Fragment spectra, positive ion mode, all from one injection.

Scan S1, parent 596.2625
594.3348, 3.6
593.3291, 6.7
557.2518, 3.1
556.2516, 9.6
555.2559, 26.8
554.2518, 100.0 (C24H44NO9S2+ (loss of C2H2O))
552.2283, 3.1
537.2430, 3.8
536.2415, 12.5 (C24H42NO8S2+ (loss of C2H4O2))
518.2304, 3.2
480.2830, 4.6
464.2766, 3.6
463.2759, 18.6
462.2725, 65.9
352.1577, 3.2
338.2626, 6.3
337.2551, 26.6 (C24H33O+)
320.2496, 4.3
319.2474, 10.9
227.1452, 9.0 (C16H19O+)
209.1368, 3.9
208.0674, 11.7
199.1515, 3.9
126.0251, 9.9
120.0835, 3.2
-> C26H46NO10S2+; most likely C26H45NO10S2 as [M+H]+. No structure assigned. Eluted at 3.9 min.
Candidates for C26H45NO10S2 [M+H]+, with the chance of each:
  0.45 3-Sulfocholyltaurine, CC(CCC(=O)NCCS(=O)(=O)O)C1CCC2C3C(O)CC4CC(OS(=O)(=O)O)CCC4(C)C3CC(O)C12C
  0.07 CC(CCC(=O)NCCS(=O)(=O)O)C1CCC2C3C(OS(=O)(=O)O)CC4CC(O)CCC4(C)C3CC(O)C12C
  0.48 none of these

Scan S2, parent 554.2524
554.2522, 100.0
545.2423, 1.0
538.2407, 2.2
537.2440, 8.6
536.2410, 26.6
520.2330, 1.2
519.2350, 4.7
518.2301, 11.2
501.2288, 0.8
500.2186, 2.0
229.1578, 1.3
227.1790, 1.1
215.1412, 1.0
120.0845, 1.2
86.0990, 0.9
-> Losses from the precursor: H2O to 536.2410, 2 H2O to 518.2301. Ranked ion formulas (unconfirmed): C33H36N3O3S+ (score 0.13, explains 78%). Eluted at 4.0 min.

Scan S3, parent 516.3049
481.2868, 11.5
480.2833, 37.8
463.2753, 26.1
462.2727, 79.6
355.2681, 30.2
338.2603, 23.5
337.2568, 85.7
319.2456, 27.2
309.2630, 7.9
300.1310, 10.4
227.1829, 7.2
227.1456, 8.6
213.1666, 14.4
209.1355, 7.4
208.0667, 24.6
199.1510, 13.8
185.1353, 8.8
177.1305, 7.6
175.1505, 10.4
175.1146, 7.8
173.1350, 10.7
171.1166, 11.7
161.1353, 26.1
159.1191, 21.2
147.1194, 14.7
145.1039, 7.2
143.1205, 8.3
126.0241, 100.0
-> Tentatively taurohyocholic acid, CC(CCC(=O)NCCS(=O)(=O)O)C1CCC2C3C(O)C(O)C4CC(O)CCC4(C)C3CCC12C (C26H45NO7S, [M+H]+). Eluted at 4.0 min.

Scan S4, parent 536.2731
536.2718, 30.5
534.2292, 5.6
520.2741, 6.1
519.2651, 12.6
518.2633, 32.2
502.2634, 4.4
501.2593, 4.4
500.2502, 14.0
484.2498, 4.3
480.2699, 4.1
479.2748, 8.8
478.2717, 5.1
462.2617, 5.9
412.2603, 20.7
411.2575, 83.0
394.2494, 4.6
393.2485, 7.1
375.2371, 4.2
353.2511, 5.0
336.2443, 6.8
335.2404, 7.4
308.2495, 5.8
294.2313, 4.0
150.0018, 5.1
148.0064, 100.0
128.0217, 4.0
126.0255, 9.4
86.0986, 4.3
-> Losses from the precursor: H2O to 518.2633, 2 H2O to 500.2502. Ranked ion formulas (unconfirmed): C28H42NO7S+ (score 0.11, explains 86%). Eluted at 4.1 min.

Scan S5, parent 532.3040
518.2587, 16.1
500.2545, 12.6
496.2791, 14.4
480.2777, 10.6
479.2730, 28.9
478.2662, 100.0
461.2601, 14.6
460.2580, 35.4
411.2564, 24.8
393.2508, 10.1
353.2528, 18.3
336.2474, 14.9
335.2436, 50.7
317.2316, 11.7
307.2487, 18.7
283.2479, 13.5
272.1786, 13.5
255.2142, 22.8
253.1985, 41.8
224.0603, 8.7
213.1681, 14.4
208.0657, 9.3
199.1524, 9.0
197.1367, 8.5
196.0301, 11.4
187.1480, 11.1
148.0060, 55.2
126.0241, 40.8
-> Unassigned. Eluted at 4.1 min.

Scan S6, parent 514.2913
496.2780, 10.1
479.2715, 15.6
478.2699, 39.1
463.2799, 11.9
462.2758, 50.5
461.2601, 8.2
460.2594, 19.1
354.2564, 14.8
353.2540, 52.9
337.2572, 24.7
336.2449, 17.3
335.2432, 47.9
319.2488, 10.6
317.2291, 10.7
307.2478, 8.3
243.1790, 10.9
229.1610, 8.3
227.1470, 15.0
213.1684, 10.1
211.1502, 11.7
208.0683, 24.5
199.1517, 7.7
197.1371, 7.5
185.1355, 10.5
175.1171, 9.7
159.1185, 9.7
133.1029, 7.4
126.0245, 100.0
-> Losses from the precursor: 2 H2O to 478.2699, 3 H2O to 460.2594. Low-mass fragments fit 159.1185 C12H15+, 133.1029 C10H13+. Ranked ion formulas (unconfirmed): C29H38F2N3O3+ (score 0.09, explains 93%). Eluted at 4.2 min.

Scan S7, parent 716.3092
716.3075, 100.0 (C32H55KNO12S+ precursor)
627.2795, 1.1 (C29H48KO12+ (loss of C3H7NS))
556.2568, 3.1
555.2582, 8.0
554.2527, 23.6 (C29H41KNO7+)
552.2404, 1.8
539.2896, 1.0
538.2874, 2.0
537.2441, 3.8 (C30H42KO4S+)
536.2456, 4.4
521.2818, 0.9
520.2797, 1.7
518.2363, 0.9
487.2967, 0.9
484.2596, 0.9
462.2739, 0.9
459.3092, 1.6
375.2210, 1.2
374.2154, 3.8
263.1487, 1.3
261.1273, 1.9
229.1591, 2.2 (C16H21O+)
227.1796, 0.9
215.1443, 4.0 (C15H19O+)
211.1504, 1.8 (C16H19+)
159.0962, 0.9
136.0780, 1.4
-> C32H55KNO12S+; most likely C32H55NO12S as [M+K]+. No structure assigned. Another ion of the same compound would help confirm this. Eluted at 4.2 min.

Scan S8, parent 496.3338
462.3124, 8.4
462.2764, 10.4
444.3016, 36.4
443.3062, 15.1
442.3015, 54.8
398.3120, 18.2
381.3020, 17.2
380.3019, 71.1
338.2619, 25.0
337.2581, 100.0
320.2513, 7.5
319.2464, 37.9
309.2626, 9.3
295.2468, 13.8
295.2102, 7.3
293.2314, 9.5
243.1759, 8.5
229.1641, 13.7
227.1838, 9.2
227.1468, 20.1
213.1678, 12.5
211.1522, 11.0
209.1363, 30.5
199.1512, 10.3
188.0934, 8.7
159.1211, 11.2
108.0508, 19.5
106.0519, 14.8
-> Losses from the precursor: 3 H2O to 442.3015. Eluted at 4.6 min.

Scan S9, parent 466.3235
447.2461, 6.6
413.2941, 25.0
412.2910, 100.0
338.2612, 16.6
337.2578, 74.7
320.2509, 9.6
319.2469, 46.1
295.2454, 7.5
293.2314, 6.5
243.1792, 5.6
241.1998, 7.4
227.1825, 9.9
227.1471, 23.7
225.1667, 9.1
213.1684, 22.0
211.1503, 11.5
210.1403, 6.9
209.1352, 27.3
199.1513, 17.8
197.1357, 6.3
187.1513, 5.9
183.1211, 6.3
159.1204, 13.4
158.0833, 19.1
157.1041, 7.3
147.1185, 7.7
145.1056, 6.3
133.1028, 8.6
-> Losses from the precursor: 3 H2O to 412.2910. Low-mass fragments fit 147.1185 C11H15+, 133.1028 C10H13+. Eluted at 4.8 min.

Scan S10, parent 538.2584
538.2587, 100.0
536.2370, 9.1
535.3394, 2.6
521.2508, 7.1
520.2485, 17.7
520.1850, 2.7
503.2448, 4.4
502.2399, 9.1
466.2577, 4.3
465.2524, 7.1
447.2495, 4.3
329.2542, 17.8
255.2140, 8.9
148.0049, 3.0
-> Losses from the precursor: H2O to 520.2485, 2 H2O to 502.2399. Eluted at 4.8 min.

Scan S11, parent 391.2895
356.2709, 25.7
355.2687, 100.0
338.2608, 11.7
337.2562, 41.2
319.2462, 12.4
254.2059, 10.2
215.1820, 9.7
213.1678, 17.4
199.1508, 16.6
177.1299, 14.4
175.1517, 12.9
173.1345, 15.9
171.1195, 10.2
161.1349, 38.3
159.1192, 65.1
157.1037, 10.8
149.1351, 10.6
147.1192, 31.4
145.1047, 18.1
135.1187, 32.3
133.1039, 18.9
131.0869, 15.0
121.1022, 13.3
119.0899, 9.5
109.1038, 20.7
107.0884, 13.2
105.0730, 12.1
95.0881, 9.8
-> Losses from the precursor: 2 H2O to 355.2687, 3 H2O to 337.2562. Low-mass fragments fit 173.1345 C13H17+, 135.1187 C10H15+, 131.0869 C10H11+, 121.1022 C9H13+. Eluted at 4.9 min.

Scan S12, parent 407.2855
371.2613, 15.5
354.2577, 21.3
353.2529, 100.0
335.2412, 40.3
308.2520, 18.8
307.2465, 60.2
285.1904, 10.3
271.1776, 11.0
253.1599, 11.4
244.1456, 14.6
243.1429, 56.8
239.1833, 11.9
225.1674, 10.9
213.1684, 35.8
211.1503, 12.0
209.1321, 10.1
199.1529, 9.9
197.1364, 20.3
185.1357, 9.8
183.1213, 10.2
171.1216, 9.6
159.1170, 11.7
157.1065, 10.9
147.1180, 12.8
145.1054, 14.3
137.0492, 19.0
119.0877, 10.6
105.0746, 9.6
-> Losses from the precursor: 3 H2O to 353.2529. Low-mass fragments fit 147.1180 C11H15+. Eluted at 4.9 min.

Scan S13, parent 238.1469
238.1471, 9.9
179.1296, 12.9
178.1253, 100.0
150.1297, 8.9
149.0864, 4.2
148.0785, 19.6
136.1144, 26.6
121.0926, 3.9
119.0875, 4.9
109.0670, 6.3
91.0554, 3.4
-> Losses from the precursor: C2H4O2 to 178.1253. Low-mass fragments fit 150.1297 C10H16N+. Eluted at 5.0 min.

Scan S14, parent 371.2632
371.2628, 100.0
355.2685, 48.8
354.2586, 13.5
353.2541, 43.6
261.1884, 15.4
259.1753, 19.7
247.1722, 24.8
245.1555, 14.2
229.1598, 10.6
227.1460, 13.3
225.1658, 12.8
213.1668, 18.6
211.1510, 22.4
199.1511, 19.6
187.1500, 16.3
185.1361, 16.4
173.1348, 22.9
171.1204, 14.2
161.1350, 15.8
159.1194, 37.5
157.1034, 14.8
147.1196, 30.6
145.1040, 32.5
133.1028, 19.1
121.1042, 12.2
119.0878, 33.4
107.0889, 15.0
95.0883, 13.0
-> Losses from the precursor: H2O to 353.2541. Low-mass fragments fit 133.1028 C10H13+. Eluted at 5.2 min.

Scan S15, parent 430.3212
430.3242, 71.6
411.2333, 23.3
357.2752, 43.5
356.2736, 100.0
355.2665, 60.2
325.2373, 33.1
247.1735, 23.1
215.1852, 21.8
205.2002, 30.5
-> Best ion formula, uncertain: C23H44NO6+. A better scan would help confirm this. Eluted at 5.2 min.

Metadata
Species: Mus musculus
Mass spectrometer: impact
Sample: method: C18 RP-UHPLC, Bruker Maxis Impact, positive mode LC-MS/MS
